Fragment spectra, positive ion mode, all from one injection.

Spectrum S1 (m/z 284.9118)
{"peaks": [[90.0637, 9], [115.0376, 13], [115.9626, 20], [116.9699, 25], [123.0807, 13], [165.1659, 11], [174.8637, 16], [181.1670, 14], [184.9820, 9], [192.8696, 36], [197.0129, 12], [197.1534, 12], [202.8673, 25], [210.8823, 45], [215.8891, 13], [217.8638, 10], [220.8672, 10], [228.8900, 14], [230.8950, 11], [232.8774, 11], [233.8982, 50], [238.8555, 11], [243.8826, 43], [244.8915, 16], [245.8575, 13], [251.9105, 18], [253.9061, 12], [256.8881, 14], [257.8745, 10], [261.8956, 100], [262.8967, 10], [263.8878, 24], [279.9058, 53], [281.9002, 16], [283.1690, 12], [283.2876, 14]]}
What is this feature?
Likely inorganic or metal-containing ion. Confidence 0.65. Elutes at 13.3 min.

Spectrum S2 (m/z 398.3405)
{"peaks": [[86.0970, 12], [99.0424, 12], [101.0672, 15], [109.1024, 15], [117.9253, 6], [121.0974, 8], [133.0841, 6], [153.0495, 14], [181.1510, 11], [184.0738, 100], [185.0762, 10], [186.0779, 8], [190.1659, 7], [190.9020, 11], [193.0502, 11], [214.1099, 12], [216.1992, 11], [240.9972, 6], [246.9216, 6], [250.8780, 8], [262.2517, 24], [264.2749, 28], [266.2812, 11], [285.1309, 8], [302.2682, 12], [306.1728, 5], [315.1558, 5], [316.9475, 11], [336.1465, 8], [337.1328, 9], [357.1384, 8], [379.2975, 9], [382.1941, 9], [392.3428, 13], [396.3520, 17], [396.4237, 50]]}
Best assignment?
No confident match or formula. Elutes at 13.2 min.

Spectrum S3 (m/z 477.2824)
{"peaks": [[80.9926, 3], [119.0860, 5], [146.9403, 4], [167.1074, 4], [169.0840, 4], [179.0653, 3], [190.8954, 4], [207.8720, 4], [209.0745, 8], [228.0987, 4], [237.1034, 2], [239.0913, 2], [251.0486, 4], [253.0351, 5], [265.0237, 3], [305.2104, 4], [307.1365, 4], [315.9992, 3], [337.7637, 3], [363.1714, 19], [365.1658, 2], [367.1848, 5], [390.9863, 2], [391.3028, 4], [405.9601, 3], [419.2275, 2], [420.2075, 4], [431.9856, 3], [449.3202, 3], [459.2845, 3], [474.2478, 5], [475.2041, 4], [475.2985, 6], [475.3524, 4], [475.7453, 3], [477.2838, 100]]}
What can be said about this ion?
Best ion formula, uncertain: C25H42NaO7+. Elutes at 13.2 min.

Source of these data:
MS platform: maXis 4G
Study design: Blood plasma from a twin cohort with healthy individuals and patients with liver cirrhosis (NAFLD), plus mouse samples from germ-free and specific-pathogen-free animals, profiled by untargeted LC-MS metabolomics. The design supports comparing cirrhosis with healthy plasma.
Sample: run type: blank
Project: Nobel twin study blood plasma
Repository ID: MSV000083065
